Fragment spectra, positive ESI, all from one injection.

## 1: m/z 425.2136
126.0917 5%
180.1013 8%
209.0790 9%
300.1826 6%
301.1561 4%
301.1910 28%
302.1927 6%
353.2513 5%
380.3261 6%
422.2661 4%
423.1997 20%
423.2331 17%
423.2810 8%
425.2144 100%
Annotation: By mass alone: 126.0917 C7H12NO+. Retention time: 262 s.

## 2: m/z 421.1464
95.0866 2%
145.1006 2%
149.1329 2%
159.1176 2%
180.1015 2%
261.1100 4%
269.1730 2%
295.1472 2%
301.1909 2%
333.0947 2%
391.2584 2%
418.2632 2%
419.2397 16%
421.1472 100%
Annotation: By mass alone: 159.1176 C12H15+, 149.1329 C11H17+, 145.1006 C11H13+. Retention time: 268 s.

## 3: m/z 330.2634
81.0711 7%
105.0336 29% (C7H5O+)
109.1005 24% (C8H13+)
125.0958 11% (C8H13O+)
149.0594 94% (C9H9O2+)
152.1061 10% (C9H14NO+)
153.0902 10% (C9H13O2+)
156.1740 9% (C10H22N+)
158.1540 100% (C9H20NO+)
170.1179 38% (C9H16NO2+)
188.1255 15%
215.0227 7%
261.1096 8%
312.2533 8% (C18H34NO3+ (H2O lost))
Annotation: Likely formula C18H35NO4 ([M+H]+, ion C18H36NO4+). A better scan would help confirm this. (p = 0.71). Retention time: 268 s.

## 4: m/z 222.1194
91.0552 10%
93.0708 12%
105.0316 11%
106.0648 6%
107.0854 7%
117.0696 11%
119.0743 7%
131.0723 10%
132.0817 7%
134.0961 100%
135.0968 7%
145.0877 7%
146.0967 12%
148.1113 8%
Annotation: By mass alone: 148.1113 C10H14N+, 146.0967 C10H12N+. Retention time: 269 s.

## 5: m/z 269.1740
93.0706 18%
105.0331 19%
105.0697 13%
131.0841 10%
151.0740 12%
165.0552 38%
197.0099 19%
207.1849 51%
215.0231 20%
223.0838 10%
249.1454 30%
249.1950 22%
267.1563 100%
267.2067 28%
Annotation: Tentative composition C15H25O4+. Much of the strong signal is not assigned to this ion. Retention time: 269 s.

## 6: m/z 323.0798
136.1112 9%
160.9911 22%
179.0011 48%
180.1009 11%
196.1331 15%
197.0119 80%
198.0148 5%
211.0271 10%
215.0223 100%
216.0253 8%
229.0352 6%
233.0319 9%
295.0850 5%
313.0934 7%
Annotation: Reads as metal adduct ion. (p = 0.58). Retention time: 271 s.

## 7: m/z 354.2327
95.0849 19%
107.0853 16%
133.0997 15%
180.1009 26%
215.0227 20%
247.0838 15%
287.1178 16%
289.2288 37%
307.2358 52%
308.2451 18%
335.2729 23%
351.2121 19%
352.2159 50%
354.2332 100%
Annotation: By mass alone: 107.0853 C8H11+, 95.0849 C7H11+. Retention time: 282 s.

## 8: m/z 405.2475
83.0862 45% (C6H11+)
97.1010 55% (C7H13+)
125.0949 98% (C8H13O+)
126.0960 41%
171.1012 51% (C9H15O3+)
180.1023 39%
189.1115 65% (C9H17O4+)
217.1418 62% (C11H21O4+)
227.1292 87%
245.1386 86% (C12H21O5+)
353.2468 94%
387.2360 58% (C20H35O7+ (H2O lost))
403.2116 100%
403.2605 39%
Annotation: Tentative composition C20H37O8+. (p = 0.53). Retention time: 282 s.

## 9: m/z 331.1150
81.0702 8% (C6H9+)
95.0851 8% (C7H11+)
97.0645 5% (C6H9O+)
105.0337 35% (C7H5O+)
107.0843 4% (C8H11+)
109.1005 4% (C8H13+)
133.0982 4%
149.0593 100% (C9H9O2+)
150.0633 9%
150.0915 4%
177.0890 5% (C9H14NaO2+)
263.0828 4%
329.2270 5%
331.1169 23% (precursor)
Annotation: Likely formula C16H20O6 ([M+Na]+, ion C16H20NaO6+). (p = 0.77). Retention time: 285 s.
Possible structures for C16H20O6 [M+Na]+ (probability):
9% 2-[2-(2-prop-2-enoyloxyethoxy)ethoxy]ethyl benzoate, C=CC(=O)OCCOCCOCCOC(=O)c1ccccc1
8% CCOC(=O)CC1(C2(c3ccccc3)OCCO2)OCCO1
83% something else

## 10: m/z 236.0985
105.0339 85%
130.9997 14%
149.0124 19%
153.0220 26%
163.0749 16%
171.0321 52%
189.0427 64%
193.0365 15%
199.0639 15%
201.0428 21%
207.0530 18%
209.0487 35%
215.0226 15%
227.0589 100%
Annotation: Not annotated. Retention time: 287 s.

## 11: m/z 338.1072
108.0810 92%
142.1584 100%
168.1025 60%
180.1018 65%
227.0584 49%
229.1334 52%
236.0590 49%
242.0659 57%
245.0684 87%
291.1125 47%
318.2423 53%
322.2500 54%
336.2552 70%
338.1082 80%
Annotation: By mass alone: 108.0810 C7H10N+. Retention time: 287 s.

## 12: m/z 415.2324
83.0857 23% (C6H11+)
97.1012 54% (C7H13+)
107.0842 22%
125.0959 100% (C8H13O+)
171.1013 44% (C9H15O3+)
184.1130 19%
189.1120 51% (C9H17O4+)
216.1054 16%
227.1280 52% (C12H19O4+)
230.1206 57%
288.1257 17%
371.2130 22%
389.2187 19% (C19H33O8+ (C2H2 lost))
415.2316 53% (precursor)
Annotation: Composition C21H35O8+; not identified further. A better scan would help confirm this. (p = 0.92). Retention time: 291 s.

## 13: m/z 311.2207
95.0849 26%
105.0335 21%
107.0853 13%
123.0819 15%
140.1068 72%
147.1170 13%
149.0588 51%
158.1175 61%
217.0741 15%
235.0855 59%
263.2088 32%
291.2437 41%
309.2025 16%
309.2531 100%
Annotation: Composition C18H31O4+; not identified further. A better scan would help confirm this. Much of the strong signal is not assigned to this ion. Retention time: 296 s.

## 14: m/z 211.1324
77.0389 4%
79.0524 5%
81.0689 4% (C6H9+)
83.0534 3%
84.9604 5%
91.0542 4% (C7H7+)
95.0493 10% (C6H7O+)
105.0335 100% (C7H5O+)
106.0387 10%
149.0598 45% (C9H9O2+ (C3H10O lost))
151.0509 2%
176.9810 3%
199.0402 3%
209.2006 5%
Annotation: Likely formula C12H18O3 ([M+H]+, ion C12H19O3+). (p = 0.84). Retention time: 297 s.

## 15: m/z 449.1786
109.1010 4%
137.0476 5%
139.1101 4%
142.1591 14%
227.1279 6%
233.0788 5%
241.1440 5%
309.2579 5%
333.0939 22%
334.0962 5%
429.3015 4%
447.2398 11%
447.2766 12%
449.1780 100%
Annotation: By mass alone: 142.1591 C9H20N+, 109.1010 C8H13+. Retention time: 301 s.

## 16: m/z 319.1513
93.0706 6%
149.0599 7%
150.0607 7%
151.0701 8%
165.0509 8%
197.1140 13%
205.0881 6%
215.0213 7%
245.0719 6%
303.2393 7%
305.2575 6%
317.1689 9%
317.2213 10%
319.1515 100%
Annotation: Tentative composition C16H24NaO5+. Retention time: 303 s.

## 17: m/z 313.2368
81.0705 5% (C6H9+)
93.0694 6% (C7H9+)
95.0484 4% (C6H7O+)
95.0865 7% (C7H11+)
105.0335 44% (C7H5O+)
109.1004 5% (C8H13+)
121.1006 4% (C9H13+)
133.1009 4% (C10H13+)
135.1165 6% (C10H15+)
141.1273 15% (C9H17O+)
145.1010 4%
149.0591 100% (C9H9O2+)
149.0974 4%
150.0628 7%
Annotation: Likely formula C18H32O4 ([M+H]+, ion C18H33O4+). (p = 0.71). Retention time: 303 s.

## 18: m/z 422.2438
108.0813 3%
130.0648 100% (C9H8N+)
131.0685 10%
150.0911 3%
168.1015 32% (C9H14NO2+)
169.1049 3%
180.1017 25% (C10H14NO2+)
181.1056 4%
293.1848 8% (C16H25N2O3+)
295.1452 2%
385.3098 3%
419.2410 7%
420.2481 4%
420.3106 4%
Annotation: Likely formula C25H31N3O3 ([M+H]+, ion C25H32N3O3+). (p = 0.89). Retention time: 304 s.

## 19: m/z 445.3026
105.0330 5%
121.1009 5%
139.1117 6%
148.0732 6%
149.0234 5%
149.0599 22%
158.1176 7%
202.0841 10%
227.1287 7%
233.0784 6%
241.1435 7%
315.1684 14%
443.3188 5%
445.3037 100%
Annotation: Tentative formulas, best first: C21H41N4O6+ (83% of fragment height). By mass alone: 121.1009 C9H13+. Retention time: 306 s.

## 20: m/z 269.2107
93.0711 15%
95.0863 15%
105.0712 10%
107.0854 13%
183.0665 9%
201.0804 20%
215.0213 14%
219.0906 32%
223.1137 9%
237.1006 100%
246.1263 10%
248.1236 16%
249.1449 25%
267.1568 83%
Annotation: By mass alone: 107.0854 C8H11+, 95.0863 C7H11+. Retention time: 307 s.

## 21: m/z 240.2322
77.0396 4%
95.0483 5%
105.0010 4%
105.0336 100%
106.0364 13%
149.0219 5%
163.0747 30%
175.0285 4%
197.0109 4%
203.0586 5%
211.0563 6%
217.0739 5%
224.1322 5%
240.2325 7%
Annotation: Tentative composition C15H30NO+. A better scan would help confirm this. Retention time: 312 s.

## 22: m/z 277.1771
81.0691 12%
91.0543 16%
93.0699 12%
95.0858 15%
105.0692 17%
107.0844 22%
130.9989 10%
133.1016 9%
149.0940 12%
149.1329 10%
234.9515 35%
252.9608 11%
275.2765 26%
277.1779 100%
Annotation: Tentative composition C15H26NaO3+. Retention time: 314 s.

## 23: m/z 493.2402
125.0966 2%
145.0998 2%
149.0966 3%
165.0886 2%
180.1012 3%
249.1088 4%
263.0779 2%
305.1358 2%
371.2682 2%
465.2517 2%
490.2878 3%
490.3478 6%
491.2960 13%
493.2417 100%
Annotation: Tentative composition C24H38NaO9+. A better scan would help confirm this. Retention time: 316 s.

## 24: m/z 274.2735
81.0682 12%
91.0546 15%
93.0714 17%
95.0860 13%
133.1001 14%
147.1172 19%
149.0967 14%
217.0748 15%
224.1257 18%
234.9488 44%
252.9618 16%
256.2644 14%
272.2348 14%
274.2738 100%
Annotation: Tentative composition C16H36NO2+. A better scan would help confirm this. Retention time: 316 s.

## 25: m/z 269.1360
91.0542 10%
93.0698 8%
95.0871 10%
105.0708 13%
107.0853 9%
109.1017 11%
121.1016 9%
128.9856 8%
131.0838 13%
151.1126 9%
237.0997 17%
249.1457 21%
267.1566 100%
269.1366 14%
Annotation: By mass alone: 109.1017 C8H13+, 107.0853 C8H11+, 105.0708 C8H9+, 93.0698 C7H9+, 91.0542 C7H7+. Retention time: 317 s.

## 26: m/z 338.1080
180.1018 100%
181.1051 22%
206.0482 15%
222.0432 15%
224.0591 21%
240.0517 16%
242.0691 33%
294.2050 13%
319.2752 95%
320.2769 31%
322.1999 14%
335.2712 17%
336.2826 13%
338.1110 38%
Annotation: Not annotated. Retention time: 318 s.

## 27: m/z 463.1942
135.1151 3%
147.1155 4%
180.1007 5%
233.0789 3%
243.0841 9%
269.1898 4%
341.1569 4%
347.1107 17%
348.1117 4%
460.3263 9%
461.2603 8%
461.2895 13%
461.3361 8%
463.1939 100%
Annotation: Tentative composition C22H32NaO9+. A better scan would help confirm this. Retention time: 321 s.

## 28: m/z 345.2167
105.0334 100% (C7H5O+)
121.0999 14% (C9H13+)
146.0594 15% (C9H8NO+)
163.0748 92% (C10H11O2+)
164.0808 12%
180.1022 52% (C10H14NO2+)
184.0747 12% (C12H10NO+)
219.0527 13%
229.0739 12% (C13H11NO3+•)
242.0686 19%
284.2016 13% (C19H26NO+ (CH3NO2 lost))
285.1961 28% (C18H25N2O+ (C2H4O2 lost))
328.2654 28%
345.2129 11% (precursor)
Annotation: Likely formula C20H28N2O3 ([M+H]+, ion C20H29N2O3+). (p = 0.72). Retention time: 321 s.

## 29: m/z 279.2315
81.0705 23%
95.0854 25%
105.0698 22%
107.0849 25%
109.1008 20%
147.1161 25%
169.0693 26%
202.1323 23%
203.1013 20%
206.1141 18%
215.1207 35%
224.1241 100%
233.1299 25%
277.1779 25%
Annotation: Tentative composition C18H31O2+. Much of the strong signal is not assigned to this ion. Retention time: 323 s.

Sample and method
Source: Homo sapiens
Acquired on: impact
Run details: method: C18 RP-UHPLC, positive mode, Bruker Maxis Impact; material: Urine
Title: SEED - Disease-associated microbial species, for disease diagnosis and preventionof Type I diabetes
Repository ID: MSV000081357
